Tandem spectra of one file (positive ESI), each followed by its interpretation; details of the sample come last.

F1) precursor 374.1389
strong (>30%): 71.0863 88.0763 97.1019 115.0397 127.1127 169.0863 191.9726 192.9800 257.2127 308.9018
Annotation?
No confident formula. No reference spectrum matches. Eluted at 9.0 min. Energy setting: 30.

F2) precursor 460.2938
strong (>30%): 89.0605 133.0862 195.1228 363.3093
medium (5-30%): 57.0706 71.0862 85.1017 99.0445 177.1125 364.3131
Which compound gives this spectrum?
Assigned ions: 195.1228 C8H19O5+, 133.0862 C6H13O3+, 89.0605 C4H9O2+. Likely CCCCCCCCCCCCOCCOCCOCCOCCOS(=O)(=O)O or a close isomer (C20H42O8S, [M+NH4]+). Class: Organic sulfuric acids and derivatives. Eluted at 9.1 min. Energy setting: 30.
Candidates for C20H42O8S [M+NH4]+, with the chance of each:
- CCCCCCCCCCCCOCCOCCOCCOCCOS(=O)(=O)O: 0.72
- other: 0.28

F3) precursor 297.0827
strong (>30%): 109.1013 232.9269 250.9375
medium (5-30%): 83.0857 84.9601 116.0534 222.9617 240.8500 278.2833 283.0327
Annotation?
No confident formula. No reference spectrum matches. Eluted at 9.1 min. Energy setting: 30.

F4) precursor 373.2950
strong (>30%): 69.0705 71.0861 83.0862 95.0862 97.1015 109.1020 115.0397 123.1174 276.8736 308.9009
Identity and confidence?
Fragments: 115.0397 C5H7O3+, 109.1020 C8H13+, 97.1015 C7H13+, 95.0862 C7H11+. Ion formula probably C21H41O5+. Eluted at 9.4 min. Energy setting: 30.

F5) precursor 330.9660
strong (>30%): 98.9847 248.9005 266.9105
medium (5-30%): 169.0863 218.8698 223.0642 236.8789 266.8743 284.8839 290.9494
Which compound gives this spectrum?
Reads as inorganic or metal-containing ion. The spectrum may be mixed. Eluted at 8.7 min. Energy setting: 30.

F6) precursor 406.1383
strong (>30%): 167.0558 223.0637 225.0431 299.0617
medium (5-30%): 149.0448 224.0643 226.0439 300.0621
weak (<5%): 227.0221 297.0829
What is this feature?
Reads as siloxane background ion. Eluted at 9.1 min. Energy setting: 30.

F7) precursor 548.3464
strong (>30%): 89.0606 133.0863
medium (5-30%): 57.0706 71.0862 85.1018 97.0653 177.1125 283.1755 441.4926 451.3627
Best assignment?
Fragment formulas: 133.0863 C6H13O3+, 89.0606 C4H9O2+. [M+NH4]+ of C24H50O10S; a weak lead is CCCCCCCCCCCCOCCOCCOCCOCCOCCOCCOS(=O)(=O)O or something close to it. Class: Organic sulfuric acids and derivatives. Eluted at 9.4 min. Energy setting: 30.
Candidates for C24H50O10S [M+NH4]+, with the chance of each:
- CCCCCCCCCCCCOCCOCCOCCOCCOCCOCCOS(=O)(=O)O: 0.61
- other: 0.39

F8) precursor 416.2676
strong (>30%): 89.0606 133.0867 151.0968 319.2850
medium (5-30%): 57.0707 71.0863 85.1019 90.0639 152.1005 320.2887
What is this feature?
Fragments: 319.2850 C18H39O4+, 151.0968 C6H15O4+, 133.0867 C6H13O3+, 89.0606 C4H9O2+, 71.0863 C5H11+, 57.0707 C4H9+. [M+NH4]+ of C18H38O7S; a weak lead is 2-[2-(2-dodecoxyethoxy)ethoxy]ethyl hydrogen sulfate, CCCCCCCCCCCCOCCOCCOCCOS(=O)(=O)O or something close to it. Class: Organic sulfuric acids and derivatives. Eluted at 8.9 min. Energy setting: 30.
Candidates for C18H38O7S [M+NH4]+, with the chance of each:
- 2-[2-(2-dodecoxyethoxy)ethoxy]ethyl hydrogen sulfate, CCCCCCCCCCCCOCCOCCOCCOS(=O)(=O)O: 0.69
- other: 0.31

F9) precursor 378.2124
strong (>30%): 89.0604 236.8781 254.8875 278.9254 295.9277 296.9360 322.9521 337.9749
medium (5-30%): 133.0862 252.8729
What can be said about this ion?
No confident formula. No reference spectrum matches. Eluted at 8.8 min. Energy setting: 30.

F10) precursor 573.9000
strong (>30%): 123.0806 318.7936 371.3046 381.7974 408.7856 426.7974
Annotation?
Reads as inorganic or metal-containing ion. Eluted at 9.1 min. Energy setting: 30.

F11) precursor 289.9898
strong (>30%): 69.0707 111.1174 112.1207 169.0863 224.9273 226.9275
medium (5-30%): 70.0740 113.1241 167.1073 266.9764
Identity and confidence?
No confident formula. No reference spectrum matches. The spectrum may be mixed. Eluted at 8.7 min. Energy setting: 30.

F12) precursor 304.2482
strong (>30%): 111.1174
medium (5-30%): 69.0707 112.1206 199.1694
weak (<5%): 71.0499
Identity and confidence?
Peaks explained: 111.1174 C8H15+, 69.0707 C5H9+. Likely 2,2,4-Trimethyl-1,3-pentadienol diisobutyrate, CC(C)C(=O)OCC(C)(C)C(OC(=O)C(C)C)C(C)C (C16H30O4, [M+NH4]+). Class: Carboxylic acids and derivatives. Eluted at 9.1 min. Energy setting: 30.
Candidates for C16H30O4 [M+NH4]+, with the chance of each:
- 2,2,4-Trimethyl-1,3-pentadienol diisobutyrate, CC(C)C(=O)OCC(C)(C)C(OC(=O)C(C)C)C(C)C: 0.87
- (3-butanoyloxy-2,2,4-trimethylpentyl) butanoate, CCCC(=O)OCC(C)(C)C(OC(=O)CCC)C(C)C: 0.04
- other: 0.09

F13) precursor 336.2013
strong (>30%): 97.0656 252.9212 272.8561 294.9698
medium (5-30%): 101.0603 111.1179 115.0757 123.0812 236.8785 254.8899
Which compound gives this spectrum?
Ion formula probably C15H30NO7+. The call may need more than this one scan. Some main peaks are unassigned, so the spectrum may be mixed. The spectrum may be mixed. Eluted at 8.6 min. Energy setting: 30.

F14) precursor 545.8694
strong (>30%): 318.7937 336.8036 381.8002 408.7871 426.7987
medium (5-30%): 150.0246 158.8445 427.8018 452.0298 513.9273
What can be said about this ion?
Reads as inorganic or metal-containing ion. Eluted at 9.2 min. Energy setting: 30.

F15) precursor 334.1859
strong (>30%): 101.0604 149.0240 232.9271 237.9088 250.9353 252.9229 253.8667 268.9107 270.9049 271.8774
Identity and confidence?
Ion formula probably C15H28NO7+. The call may need more than this one scan. Some main peaks are unassigned, so the spectrum may be mixed. Eluted at 8.5 min. Energy setting: 30.

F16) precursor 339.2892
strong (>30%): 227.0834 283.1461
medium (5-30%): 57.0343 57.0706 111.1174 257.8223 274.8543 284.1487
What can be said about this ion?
Composition C21H39O3+; not identified further. Possibly formed in the source. Some main peaks are unassigned, so the spectrum may be mixed. The spectrum may be mixed. Eluted at 9.3 min. Energy setting: 30.

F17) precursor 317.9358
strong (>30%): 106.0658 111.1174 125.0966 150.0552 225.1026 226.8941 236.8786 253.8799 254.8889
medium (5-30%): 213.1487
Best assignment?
No confident formula. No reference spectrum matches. The spectrum may be mixed. Eluted at 8.6 min. Energy setting: 30.

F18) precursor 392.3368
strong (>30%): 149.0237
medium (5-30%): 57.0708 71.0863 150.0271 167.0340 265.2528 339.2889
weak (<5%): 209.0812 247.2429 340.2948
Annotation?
Composition C21H46NO5+; not identified further. Another ion of the same compound would help confirm this. The spectrum may be mixed. Eluted at 9.4 min. Energy setting: 30.

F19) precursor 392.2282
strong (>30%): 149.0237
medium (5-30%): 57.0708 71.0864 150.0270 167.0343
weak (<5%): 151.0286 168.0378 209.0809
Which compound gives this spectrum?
Ion formula probably C18H34NO8+. The call may need more than this one scan. The spectrum may be mixed. Eluted at 8.9 min. Energy setting: 30.

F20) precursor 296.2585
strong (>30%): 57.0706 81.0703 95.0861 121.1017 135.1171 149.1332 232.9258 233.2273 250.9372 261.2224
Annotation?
Precursor loses H2O + NH3 to 261.2224. Fragments: 233.2273 C17H29+, 95.0861 C7H11+. Composition C18H34NO2+; not identified further. Eluted at 8.6 min. Energy setting: 30.

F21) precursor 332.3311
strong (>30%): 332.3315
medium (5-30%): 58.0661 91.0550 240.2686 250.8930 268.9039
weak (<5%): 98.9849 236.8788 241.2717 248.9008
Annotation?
[M]+ of C23H42N; a weak lead is Benzyl-dimethyl-tetradecylammonium, CCCCCCCCCCCCCC[N+](C)(C)Cc1ccccc1 or something close to it. Class: Benzene and substituted derivatives. This scan alone may not settle the call. Eluted at 9.0 min. Energy setting: 30.
Candidates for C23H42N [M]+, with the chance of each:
- Benzyl-dimethyl-tetradecylammonium, CCCCCCCCCCCCCC[N+](C)(C)Cc1ccccc1: 0.52
- other: 0.48

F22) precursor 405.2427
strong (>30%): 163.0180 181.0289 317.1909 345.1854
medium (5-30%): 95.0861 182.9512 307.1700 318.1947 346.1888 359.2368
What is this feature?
Tentative formulas, best first: C27H33O3+ (58% of fragment height). Under C27H33O3+: fragment formulas: 345.1854 C24H25O2+, 317.1909 C23H25O+, 95.0861 C7H11+. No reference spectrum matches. The spectrum may be mixed. Eluted at 9.0 min. Energy setting: 30.

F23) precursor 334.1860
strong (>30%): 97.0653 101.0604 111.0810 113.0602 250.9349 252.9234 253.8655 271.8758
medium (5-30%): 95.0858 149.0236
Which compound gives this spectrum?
No confident formula. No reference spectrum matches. Eluted at 9.4 min. Energy setting: 30.

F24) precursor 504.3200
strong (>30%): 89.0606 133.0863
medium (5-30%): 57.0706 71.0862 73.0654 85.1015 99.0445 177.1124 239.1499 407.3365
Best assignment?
Main product ions: 239.1499 C10H23O6+, 133.0863 C6H13O3+, 89.0606 C4H9O2+. [M+NH4]+ of C22H46O9S; a weak lead is C12-alkyl-5-ethoxy-sulfate, CCCCCCCCCCCCOCCOCCOCCOCCOCCOS(=O)(=O)O or something close to it. Class: Organic sulfuric acids and derivatives. Eluted at 9.3 min. Energy setting: 30.
Candidates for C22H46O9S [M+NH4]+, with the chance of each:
- C12-alkyl-5-ethoxy-sulfate, CCCCCCCCCCCCOCCOCCOCCOCCOCCOS(=O)(=O)O: 0.69
- other: 0.31

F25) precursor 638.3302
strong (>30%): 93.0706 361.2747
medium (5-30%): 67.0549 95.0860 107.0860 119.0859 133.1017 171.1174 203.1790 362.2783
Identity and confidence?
Fragments: 361.2747 C23H37O3+, 107.0860 C8H11+, 95.0860 C7H11+, 93.0706 C7H9+. A weak lead: LPI 20:4, C29H49O12P, [M+NH4]+. Eluted at 8.8 min. Energy setting: 30.

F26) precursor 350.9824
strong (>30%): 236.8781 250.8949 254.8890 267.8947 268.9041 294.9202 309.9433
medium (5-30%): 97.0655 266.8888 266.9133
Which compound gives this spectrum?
Reads as inorganic or metal-containing ion. Eluted at 9.2 min. Energy setting: 30.

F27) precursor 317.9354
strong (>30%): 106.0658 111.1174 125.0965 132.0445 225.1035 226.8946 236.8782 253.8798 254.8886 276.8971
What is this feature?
No confident formula. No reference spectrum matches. The spectrum may be mixed. Eluted at 9.3 min. Energy setting: 30.

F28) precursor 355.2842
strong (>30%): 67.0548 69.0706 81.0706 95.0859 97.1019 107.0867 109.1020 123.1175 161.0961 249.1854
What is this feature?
Tentative formulas, best first: C21H39O4+ (48% of fragment height). Top candidate: [M+H]+ of C21H38O4. Under C21H39O4+: peaks explained: 95.0859 C7H11+, 81.0706 C6H9+. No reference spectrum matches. Eluted at 8.7 min. Energy setting: 30.

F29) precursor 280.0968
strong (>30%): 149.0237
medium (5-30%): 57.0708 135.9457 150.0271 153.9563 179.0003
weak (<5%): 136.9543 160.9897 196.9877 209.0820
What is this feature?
Tentative formulas, best first: C17H14NO3+ (25% of fragment height). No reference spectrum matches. The spectrum may be mixed. Eluted at 8.6 min. Energy setting: 30.

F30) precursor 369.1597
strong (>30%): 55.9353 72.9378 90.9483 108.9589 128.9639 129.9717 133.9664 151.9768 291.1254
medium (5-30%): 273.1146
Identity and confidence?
Likely iron adduct ion: FeC17H31NO4+. Eluted at 9.0 min. Energy setting: 30.

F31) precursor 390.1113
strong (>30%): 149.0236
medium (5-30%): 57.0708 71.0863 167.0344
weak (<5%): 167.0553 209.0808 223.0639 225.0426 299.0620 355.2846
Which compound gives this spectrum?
Tentative formulas, best first: C18H20N3O5S+ (63% of fragment height). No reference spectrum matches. The spectrum may be mixed. Eluted at 9.2 min. Energy setting: 30.

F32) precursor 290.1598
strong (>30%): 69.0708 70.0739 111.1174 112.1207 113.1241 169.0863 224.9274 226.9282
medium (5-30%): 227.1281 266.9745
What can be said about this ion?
Peaks explained: 169.0863 C9H13O3+, 111.1174 C8H15+, 69.0708 C5H9+. Ion formula probably C13H24NO6+. Eluted at 9.3 min. Energy setting: 30.

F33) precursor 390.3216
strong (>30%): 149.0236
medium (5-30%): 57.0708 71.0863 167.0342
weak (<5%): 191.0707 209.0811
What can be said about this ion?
Fragments: 71.0863 C5H11+, 57.0708 C4H9+. Likely formula C21H40O5 ([M+NH4]+, ion C21H44NO5+). The spectrum may be mixed. Eluted at 8.8 min. Energy setting: 30.

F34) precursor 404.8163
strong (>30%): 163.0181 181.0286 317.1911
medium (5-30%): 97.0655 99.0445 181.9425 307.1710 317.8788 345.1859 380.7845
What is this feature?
No confident formula. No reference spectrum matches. Eluted at 8.9 min. Energy setting: 30.

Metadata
Organism listed for the study: Reticulitermes speratus
Instrument: Q Exactive
Sample: tissue: Queen food; isolate: QF_MT552; organism: Reticulitermes speratus
